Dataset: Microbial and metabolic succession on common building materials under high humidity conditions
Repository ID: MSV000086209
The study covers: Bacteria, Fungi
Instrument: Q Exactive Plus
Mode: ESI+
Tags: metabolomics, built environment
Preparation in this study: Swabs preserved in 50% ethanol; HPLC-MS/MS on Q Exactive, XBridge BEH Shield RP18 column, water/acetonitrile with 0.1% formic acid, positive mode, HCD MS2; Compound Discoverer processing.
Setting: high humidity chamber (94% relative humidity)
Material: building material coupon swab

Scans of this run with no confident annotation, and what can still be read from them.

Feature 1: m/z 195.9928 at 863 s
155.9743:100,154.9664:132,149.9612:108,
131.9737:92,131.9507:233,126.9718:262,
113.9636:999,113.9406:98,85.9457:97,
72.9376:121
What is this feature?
Likely inorganic or metal-containing ion. Estimated probability 0.80.

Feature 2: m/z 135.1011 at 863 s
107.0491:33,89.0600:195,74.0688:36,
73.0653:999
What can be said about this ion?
Fragment formulas: 89.0600 C4H9O2+, 73.0653 C4H9O+. Likely 2-(2-Ethoxyethoxy)ethanol, CCOCCOCCO (C6H14O3, [M+H]+). Estimated probability 0.80.
Possible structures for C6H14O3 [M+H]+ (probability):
- 2-(2-Ethoxyethoxy)ethanol, CCOCCOCCO, p=0.80
- something else, p=0.20

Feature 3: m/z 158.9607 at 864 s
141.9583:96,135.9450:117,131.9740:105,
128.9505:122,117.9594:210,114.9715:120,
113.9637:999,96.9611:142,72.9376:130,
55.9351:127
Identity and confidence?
Likely inorganic or metal-containing ion. Estimated probability 0.80.

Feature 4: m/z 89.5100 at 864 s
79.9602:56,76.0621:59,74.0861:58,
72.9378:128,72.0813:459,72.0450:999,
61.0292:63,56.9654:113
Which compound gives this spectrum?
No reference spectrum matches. No formula scored well.

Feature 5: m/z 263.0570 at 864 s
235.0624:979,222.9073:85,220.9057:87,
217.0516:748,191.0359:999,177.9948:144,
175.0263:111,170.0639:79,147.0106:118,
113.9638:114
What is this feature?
Reads as iron adduct ion (FeC9H19O5+). Estimated probability 0.51.

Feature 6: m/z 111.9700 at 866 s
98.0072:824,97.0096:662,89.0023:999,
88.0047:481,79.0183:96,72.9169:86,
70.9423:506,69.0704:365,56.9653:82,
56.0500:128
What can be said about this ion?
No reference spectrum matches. No formula scored well.

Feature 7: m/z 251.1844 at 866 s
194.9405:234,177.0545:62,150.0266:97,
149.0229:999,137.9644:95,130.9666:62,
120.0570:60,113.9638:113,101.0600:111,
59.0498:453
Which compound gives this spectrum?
Best ion formula, uncertain: C12H27O5+. The call may need more than this one scan. Some main peaks are unassigned, so the spectrum may be mixed.

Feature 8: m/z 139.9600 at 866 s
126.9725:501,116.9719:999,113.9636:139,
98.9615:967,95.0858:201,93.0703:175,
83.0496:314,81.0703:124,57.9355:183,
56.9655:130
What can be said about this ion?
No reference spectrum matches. No formula scored well.

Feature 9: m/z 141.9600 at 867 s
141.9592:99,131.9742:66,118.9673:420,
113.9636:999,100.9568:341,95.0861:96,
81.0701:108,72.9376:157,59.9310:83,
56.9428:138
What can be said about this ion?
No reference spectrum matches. No formula scored well.

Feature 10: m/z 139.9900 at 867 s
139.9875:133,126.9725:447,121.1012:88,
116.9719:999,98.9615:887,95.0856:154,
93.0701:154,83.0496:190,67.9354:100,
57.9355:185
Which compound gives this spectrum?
Likely inorganic or metal-containing ion. A better scan would help confirm this. Estimated probability 0.78.

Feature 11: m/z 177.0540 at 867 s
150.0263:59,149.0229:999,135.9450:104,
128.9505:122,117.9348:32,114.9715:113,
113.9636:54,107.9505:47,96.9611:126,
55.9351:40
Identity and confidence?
[M+H-H2O]+ of C10H10O4; best candidate, uncertain: Monoethyl phthalate, CCOC(=O)c1ccccc1C(=O)O. Estimated probability 0.52.
Possible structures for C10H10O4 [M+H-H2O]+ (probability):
- Monoethyl phthalate, CCOC(=O)c1ccccc1C(=O)O, p=0.52
- something else, p=0.48

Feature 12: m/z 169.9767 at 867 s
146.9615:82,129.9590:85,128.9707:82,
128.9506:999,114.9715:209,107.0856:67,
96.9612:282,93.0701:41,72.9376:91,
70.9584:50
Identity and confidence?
Reads as iron adduct ion (FeC4H6N2O2+). Estimated probability 0.97.

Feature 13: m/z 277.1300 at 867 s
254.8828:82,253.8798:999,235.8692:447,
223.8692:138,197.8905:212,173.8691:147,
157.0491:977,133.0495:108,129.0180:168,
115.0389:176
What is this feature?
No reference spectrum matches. No formula scored well. By mass alone: 115.0389 C5H7O3+.

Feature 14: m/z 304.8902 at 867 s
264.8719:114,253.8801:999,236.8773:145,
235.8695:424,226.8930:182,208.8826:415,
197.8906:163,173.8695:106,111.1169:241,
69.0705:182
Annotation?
Likely inorganic or metal-containing ion. Estimated probability 0.80.

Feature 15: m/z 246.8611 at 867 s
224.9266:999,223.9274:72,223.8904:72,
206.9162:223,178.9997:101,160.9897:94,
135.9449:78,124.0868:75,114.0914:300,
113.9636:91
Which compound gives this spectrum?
Likely inorganic or metal-containing ion. Estimated probability 0.80.

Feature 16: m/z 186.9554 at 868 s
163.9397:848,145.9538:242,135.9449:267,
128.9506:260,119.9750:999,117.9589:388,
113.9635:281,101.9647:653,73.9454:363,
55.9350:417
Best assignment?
Likely inorganic or metal-containing ion. Estimated probability 0.80.

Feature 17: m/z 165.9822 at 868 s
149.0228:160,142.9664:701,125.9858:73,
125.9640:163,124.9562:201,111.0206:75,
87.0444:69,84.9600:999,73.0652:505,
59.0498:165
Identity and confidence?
Likely inorganic or metal-containing ion. Estimated probability 0.80.

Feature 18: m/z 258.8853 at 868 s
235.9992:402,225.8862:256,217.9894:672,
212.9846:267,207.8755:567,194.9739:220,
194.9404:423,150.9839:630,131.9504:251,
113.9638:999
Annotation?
Likely inorganic or metal-containing ion. Estimated probability 0.80.

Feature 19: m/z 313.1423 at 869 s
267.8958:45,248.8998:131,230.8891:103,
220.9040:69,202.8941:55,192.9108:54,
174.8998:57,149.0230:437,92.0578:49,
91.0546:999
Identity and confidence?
Main product ions: 149.0230 C8H5O3+, 91.0546 C7H7+. Tentatively Benzyl butyl phthalate, CCCCOC(=O)c1ccccc1C(=O)OCc1ccccc1 or a related isomer (C19H20O4, [M+H]+). Likely class: Benzene and substituted derivatives. Estimated probability 0.67.
Possible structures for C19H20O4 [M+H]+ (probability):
- Benzyl butyl phthalate, CCCCOC(=O)c1ccccc1C(=O)OCc1ccccc1, p=0.67
- something else, p=0.33

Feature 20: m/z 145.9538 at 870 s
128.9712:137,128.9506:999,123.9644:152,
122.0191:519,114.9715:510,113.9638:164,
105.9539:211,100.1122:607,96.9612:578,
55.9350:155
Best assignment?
Reads as chromium adduct ion (CrCH4NO4+). Estimated probability 0.53.

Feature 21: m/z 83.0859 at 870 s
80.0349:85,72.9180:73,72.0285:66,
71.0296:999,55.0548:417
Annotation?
Composition C6H11+; not identified further. A better scan would help confirm this.

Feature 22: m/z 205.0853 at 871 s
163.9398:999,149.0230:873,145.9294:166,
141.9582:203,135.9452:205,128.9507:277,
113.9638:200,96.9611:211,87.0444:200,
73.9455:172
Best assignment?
Main product ions: 149.0230 C8H5O3+, 87.0444 C4H7O2+. Best ion formula, uncertain: C12H13O3+. Some main peaks are unassigned, so the spectrum may be mixed.

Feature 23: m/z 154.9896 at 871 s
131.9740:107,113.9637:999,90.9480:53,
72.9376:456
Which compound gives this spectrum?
Likely inorganic or metal-containing ion. Estimated probability 0.80.

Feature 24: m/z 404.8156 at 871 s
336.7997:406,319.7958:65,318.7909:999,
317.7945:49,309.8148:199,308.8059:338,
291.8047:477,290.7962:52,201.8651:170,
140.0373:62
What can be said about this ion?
Likely inorganic or metal-containing ion. Estimated probability 0.80.

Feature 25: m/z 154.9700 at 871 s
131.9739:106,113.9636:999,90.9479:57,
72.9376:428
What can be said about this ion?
Likely inorganic or metal-containing ion. Estimated probability 0.80.

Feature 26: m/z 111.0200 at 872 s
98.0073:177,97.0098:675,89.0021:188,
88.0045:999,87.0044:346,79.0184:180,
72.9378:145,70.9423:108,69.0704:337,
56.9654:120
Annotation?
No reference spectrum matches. No formula scored well.

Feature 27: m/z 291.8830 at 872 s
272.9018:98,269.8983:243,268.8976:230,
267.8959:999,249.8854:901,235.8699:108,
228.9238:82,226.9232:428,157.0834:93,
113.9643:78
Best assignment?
Likely inorganic or metal-containing ion. Estimated probability 0.80.

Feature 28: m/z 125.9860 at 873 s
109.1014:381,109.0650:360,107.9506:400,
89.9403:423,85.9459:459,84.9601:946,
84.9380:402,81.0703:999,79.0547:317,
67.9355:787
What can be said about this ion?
Reads as calcium adduct ion (CaC3H4NO2+). A better scan would help confirm this. Estimated probability 0.73.

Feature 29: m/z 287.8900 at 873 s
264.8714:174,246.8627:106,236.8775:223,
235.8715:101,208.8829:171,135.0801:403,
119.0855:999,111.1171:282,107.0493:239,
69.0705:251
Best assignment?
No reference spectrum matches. No formula scored well. By mass alone: 69.0705 C5H9+.

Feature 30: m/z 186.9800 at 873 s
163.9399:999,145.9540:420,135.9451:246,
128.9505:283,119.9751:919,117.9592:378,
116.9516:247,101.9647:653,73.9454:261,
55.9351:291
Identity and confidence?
Likely inorganic or metal-containing ion. Estimated probability 0.80.
